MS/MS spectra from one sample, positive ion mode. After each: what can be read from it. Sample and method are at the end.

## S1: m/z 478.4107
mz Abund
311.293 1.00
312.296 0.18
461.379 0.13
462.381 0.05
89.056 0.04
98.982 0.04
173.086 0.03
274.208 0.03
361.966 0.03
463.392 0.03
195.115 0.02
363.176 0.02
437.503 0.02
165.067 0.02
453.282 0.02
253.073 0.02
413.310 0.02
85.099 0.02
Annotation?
The ion is C26H56NO6+. Much of the strong signal is not assigned to this ion. It comes off at 8.2 min.

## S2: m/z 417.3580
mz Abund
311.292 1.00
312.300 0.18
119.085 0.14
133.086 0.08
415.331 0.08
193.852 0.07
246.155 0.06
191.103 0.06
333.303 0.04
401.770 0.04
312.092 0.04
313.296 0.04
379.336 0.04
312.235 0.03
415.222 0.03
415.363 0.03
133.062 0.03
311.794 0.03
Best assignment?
[M+H]+ of C24H48O5; a weak lead is 2-[2-(2-hydroxyethoxy)ethoxy]ethyl octadecanoate, CCCCCCCCCCCCCCCCCC(=O)OCCOCCOCCO or something close to it. A better scan would help confirm this. It comes off at 8.2 min.
Assigned peaks: 119.085 C9H11+ | 311.292 C20H39O2+
Structure candidates for C24H48O5 [M+H]+, most likely first: 2-[2-(2-hydroxyethoxy)ethoxy]ethyl octadecanoate, CCCCCCCCCCCCCCCCCC(=O)OCCOCCOCCO 0.34 | 2-[2-(2-hydroxyethoxy)ethoxy]ethyl 16-methylheptadecanoate, CC(C)CCCCCCCCCCCCCCC(=O)OCCOCCOCCO 0.19 | not listed 0.47

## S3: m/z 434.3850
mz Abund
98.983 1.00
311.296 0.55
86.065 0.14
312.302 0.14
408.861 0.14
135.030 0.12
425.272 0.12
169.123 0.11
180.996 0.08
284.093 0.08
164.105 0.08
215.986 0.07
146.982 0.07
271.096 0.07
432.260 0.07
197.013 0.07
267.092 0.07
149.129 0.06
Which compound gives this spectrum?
Tentative composition C24H52NO5+. A better scan would help confirm this. Much of the strong signal is not assigned to this ion. It comes off at 8.2 min.

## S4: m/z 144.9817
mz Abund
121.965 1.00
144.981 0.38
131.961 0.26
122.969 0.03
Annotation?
Reads as inorganic or metal-containing ion. It comes off at 8.3 min.

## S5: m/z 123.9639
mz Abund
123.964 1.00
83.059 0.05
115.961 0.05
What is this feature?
Reads as inorganic or metal-containing ion. A better scan would help confirm this. It comes off at 8.3 min.

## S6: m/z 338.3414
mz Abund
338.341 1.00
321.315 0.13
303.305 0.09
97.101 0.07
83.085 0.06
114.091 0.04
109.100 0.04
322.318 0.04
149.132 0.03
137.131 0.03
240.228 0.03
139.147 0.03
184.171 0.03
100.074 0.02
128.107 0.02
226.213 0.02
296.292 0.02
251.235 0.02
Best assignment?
Likely the lipid FA 22:1 amide (C22H43NO, [M+H]+). It comes off at 8.3 min.
Assigned peaks: 83.085 C6H11+ | 97.101 C7H13+ | 114.091 C6H12NO+ | 128.107 C7H14NO+ | 137.131 C10H17+ | 139.147 C10H19+ | 149.132 C11H17+ | 303.305 C22H39+ loss of H2O + NH3 | 321.315 C22H41O+ loss of NH3 | 338.341 C22H44NO+ precursor

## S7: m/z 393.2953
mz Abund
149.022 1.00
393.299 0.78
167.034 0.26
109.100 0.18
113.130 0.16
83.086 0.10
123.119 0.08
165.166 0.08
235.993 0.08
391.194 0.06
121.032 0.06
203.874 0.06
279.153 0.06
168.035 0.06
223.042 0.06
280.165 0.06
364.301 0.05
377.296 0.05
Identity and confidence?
Tentative composition C22H42NaO4+. A better scan would help confirm this. It comes off at 8.3 min.

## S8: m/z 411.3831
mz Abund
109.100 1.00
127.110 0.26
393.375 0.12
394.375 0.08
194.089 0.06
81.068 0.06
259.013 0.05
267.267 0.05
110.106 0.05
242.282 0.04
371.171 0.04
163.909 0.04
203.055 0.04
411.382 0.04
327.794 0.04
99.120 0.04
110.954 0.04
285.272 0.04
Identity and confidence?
The ion is C26H51O3+. A better scan would help confirm this. Much of the strong signal is not assigned to this ion. It comes off at 8.4 min.

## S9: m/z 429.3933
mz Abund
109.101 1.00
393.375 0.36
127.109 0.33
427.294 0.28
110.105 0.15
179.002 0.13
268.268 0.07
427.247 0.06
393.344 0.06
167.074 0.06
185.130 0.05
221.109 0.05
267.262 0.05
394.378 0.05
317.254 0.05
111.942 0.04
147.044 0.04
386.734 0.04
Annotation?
Tentative composition C26H53O4+. A better scan would help confirm this. It comes off at 8.4 min.

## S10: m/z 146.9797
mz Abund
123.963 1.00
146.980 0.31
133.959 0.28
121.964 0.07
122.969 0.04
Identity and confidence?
Reads as inorganic or metal-containing ion. It comes off at 8.4 min.

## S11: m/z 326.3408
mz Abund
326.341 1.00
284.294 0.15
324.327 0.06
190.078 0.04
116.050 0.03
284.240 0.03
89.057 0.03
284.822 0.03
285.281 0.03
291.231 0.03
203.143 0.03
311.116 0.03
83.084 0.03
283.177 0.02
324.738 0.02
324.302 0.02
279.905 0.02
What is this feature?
The ion is C21H44NO+. A better scan would help confirm this. It comes off at 8.4 min.

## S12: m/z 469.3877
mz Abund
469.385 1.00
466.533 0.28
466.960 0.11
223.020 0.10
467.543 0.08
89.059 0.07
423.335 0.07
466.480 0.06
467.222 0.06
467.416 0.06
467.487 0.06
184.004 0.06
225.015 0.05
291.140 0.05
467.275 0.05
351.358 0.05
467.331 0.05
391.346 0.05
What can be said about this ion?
Tentative composition C26H54NaO5+. Another ion of the same compound would help confirm this. It comes off at 8.5 min.

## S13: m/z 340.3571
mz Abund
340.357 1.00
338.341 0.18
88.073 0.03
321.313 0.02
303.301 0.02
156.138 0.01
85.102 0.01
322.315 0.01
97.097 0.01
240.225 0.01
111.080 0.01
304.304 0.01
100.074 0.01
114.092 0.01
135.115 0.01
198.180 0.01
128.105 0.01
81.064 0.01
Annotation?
Tentative composition C22H46NO+. A better scan would help confirm this. It comes off at 8.6 min.

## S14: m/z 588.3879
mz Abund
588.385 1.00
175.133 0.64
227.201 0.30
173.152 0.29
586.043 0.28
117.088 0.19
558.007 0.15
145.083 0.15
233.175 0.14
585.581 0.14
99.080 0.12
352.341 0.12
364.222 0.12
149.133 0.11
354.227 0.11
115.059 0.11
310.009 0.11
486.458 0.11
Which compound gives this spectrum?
Tentative composition C34H54NO7+. A better scan would help confirm this. It comes off at 8.6 min.

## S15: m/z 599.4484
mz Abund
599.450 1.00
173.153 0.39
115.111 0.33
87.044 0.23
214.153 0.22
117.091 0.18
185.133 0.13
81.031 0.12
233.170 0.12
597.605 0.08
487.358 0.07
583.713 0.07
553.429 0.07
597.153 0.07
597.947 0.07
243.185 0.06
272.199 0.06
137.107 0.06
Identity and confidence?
Tentative composition C32H64NaO8+. Another ion of the same compound would help confirm this. It comes off at 8.6 min.

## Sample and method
Source: Homo sapiens
Mass spectrometer: maXis impact HD
Preparation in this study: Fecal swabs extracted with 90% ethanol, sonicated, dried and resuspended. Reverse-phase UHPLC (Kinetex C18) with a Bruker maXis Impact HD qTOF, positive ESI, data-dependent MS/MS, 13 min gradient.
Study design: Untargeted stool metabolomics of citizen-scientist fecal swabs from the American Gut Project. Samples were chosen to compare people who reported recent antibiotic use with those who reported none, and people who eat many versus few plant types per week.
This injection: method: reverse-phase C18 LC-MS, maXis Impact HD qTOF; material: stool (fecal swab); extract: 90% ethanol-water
Dataset: American Gut Phase 1 - Metabolomics
